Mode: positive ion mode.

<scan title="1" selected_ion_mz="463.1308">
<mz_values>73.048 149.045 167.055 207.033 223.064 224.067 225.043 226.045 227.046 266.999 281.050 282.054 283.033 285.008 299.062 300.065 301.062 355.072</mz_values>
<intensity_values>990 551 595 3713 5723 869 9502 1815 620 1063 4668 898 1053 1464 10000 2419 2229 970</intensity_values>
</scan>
Fragments with one fitting formula: 149.045 C5H9O5+. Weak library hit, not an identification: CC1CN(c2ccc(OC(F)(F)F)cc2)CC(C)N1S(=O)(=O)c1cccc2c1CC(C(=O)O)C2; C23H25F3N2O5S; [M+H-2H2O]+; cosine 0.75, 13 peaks. Elutes at 7.9 min.

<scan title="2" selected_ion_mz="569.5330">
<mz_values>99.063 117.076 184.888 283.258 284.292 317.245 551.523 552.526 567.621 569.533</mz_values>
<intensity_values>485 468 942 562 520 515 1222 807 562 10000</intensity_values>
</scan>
Reads as inorganic or metal-containing ion. Confidence 0.80. Elutes at 8.5 min.

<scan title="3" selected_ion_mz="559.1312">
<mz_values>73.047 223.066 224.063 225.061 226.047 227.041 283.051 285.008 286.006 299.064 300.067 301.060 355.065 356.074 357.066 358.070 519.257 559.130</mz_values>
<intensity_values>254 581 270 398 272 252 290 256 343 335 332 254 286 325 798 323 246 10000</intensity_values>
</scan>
Reads as siloxane background ion. This scan alone may not settle the call. Confidence 0.93. Elutes at 8.5 min.

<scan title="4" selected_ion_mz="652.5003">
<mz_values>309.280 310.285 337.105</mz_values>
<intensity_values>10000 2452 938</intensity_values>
<label>"C20H37O2+" "" ""</label>
</scan>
Tentatively CCCCCCCCC=CCCCCCCCC(=O)OCCOCCOCCOCCOCCOCCOCCOCCO or a related isomer (C34H66O10, [M+NH4]+). Class: Fatty Acyls. Confidence 0.58. Elutes at 8.6 min.
Candidates for C34H66O10 [M+NH4]+, with the chance of each: 58% CCCCCCCCC=CCCCCCCCC(=O)OCCOCCOCCOCCOCCOCCOCCOCCO; 42% none of these

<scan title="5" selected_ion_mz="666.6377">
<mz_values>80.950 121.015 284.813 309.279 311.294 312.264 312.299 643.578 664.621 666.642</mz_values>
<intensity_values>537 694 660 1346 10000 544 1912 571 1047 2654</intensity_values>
<label>"" "" "" "C20H37O2+" "C20H39O2+" "" "" "" "" "C42H84NO4+ precursor"</label>
</scan>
Tentative composition C42H84NO4+. Confidence 0.64. Elutes at 9.1 min.
Candidates for C42H84NO4 [M]+, with the chance of each: 30% dimethylbis[2-(octadecanoyloxy)ethyl]azanium, CCCCCCCCCCCCCCCCCC(=O)OCC[N+](C)(C)CCOC(=O)CCCCCCCCCCCCCCCCC; 70% none of these

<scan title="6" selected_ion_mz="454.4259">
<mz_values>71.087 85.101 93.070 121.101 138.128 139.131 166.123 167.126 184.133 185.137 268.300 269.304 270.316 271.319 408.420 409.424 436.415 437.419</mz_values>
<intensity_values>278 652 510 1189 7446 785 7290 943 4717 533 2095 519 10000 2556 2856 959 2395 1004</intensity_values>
<label>"" "C6H13+" "C7H9+" "C9H13+" "C9H16N+" "" "C10H16NO+" "" "C10H18NO2+" "" "C18H38N+" "" "C18H40N+" "" "C27H54NO+" "" "C28H54NO2+" ""</label>
</scan>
Tentatively 10-(octadecylamino)-10-oxodecanoic acid, CCCCCCCCCCCCCCCCCCNC(=O)CCCCCCCCC(=O)O or a related isomer (C28H55NO3, [M+H]+). Class: Fatty Acyls. Confidence 0.69. Elutes at 9.3 min.
Candidates for C28H55NO3 [M+H]+, with the chance of each: 69% 10-(octadecylamino)-10-oxodecanoic acid, CCCCCCCCCCCCCCCCCCNC(=O)CCCCCCCCC(=O)O; 31% none of these

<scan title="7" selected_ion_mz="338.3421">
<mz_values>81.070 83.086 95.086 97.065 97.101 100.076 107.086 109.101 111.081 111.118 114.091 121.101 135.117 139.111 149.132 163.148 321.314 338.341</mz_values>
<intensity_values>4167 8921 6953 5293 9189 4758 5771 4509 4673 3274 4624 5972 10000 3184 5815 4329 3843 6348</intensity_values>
<label>"C6H9+" "C6H11+" "C7H11+" "C6H9O+" "C7H13+" "C5H10NO+" "C8H11+" "C8H13+" "C7H11O+" "" "C6H12NO+" "C9H13+" "C10H15+" "C9H15O+" "C11H17+" "C12H19+" "C22H41O+" "C22H44NO+ precursor"</label>
</scan>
C22H44NO+; most likely C22H43NO as [M+H]+. No structure assigned. Class: Fatty Acyls. Confidence 0.97. Elutes at 9.3 min.

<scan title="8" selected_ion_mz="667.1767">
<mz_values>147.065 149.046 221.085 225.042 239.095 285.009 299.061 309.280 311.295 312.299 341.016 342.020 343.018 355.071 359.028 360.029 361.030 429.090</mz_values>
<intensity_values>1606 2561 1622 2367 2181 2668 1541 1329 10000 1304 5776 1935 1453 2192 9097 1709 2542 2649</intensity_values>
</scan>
Reads as siloxane background ion. Confidence 0.95. Elutes at 9.6 min.

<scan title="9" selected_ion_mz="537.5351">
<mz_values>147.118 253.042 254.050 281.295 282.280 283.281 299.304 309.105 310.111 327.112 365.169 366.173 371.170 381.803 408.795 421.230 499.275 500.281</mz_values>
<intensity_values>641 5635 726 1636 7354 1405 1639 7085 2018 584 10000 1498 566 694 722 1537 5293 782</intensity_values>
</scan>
The ion is C34H69N2O2+. Some main peaks are unassigned, so the spectrum may be mixed. Elutes at 9.8 min.

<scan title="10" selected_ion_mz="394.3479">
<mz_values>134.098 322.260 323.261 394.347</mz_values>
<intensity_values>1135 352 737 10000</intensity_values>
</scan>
The ion is C28H44N+. This scan alone may not settle the call. Elutes at 10.0 min.

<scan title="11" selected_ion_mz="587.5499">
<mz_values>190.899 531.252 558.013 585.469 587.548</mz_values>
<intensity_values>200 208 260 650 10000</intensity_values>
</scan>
The ion is C36H72N2NaO2+. This ion alone may not settle the call. Elutes at 10.0 min.

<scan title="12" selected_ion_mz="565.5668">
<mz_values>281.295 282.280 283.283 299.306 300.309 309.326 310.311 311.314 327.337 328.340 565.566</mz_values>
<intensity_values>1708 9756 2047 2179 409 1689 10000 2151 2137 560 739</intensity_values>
<label>"C18H37N2+" "C18H36NO+" "" "C18H39N2O+" "" "C20H41N2+" "C20H40NO+" "" "C20H43N2O+" "" "C36H73N2O2+ precursor"</label>
</scan>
Likely N-[2-(hexadecanoylamino)ethyl]octadecanamide, CCCCCCCCCCCCCCCCCC(=O)NCCNC(=O)CCCCCCCCCCCCCCC or a close isomer (C36H72N2O2, [M+H]+). Class: Fatty Acyls. Confidence 0.73. Elutes at 10.1 min.
Candidates for C36H72N2O2 [M+H]+, with the chance of each: 73% N-[2-(hexadecanoylamino)ethyl]octadecanamide, CCCCCCCCCCCCCCCCCC(=O)NCCNC(=O)CCCCCCCCCCCCCCC; 27% none of these

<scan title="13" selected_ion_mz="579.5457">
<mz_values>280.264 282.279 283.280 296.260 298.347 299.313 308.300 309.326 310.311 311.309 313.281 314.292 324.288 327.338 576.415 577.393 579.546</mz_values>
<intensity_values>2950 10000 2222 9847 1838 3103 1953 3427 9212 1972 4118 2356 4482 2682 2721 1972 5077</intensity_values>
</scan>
C36H71N2O3+; most likely C36H70N2O3 as [M+H]+. No structure assigned. Elutes at 10.1 min.

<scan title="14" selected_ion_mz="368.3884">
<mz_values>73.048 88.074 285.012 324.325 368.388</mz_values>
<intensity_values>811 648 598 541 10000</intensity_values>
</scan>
Tentative composition C24H50NO+. Elutes at 10.5 min.

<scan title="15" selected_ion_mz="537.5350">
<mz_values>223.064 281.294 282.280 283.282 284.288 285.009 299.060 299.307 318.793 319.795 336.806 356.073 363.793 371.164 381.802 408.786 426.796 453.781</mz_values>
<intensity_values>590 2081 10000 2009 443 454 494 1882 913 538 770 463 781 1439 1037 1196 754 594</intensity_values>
<label>"" "" "C18H36NO+" "" "" "" "" "C18H39N2O+" "" "" "" "" "" "" "" "" "" ""</label>
</scan>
Tentatively N-[2-(hexadecanoylamino)ethyl]hexadecanamide, CCCCCCCCCCCCCCCC(=O)NCCNC(=O)CCCCCCCCCCCCCCC or a related isomer (C34H68N2O2, [M+H]+). Class: Fatty Acyls. Confidence 0.63. Elutes at 10.6 min.
Candidates for C34H68N2O2 [M+H]+, with the chance of each: 63% N-[2-(hexadecanoylamino)ethyl]hexadecanamide, CCCCCCCCCCCCCCCC(=O)NCCNC(=O)CCCCCCCCCCCCCCC; 37% none of these

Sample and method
Organism or sample type: Acinonyx jubatus
Mass spectrometer: maXis
Study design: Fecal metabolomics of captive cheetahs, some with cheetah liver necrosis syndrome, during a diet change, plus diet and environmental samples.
Treatment: Special Beef diet
Material: feces
Health: healthy
Study: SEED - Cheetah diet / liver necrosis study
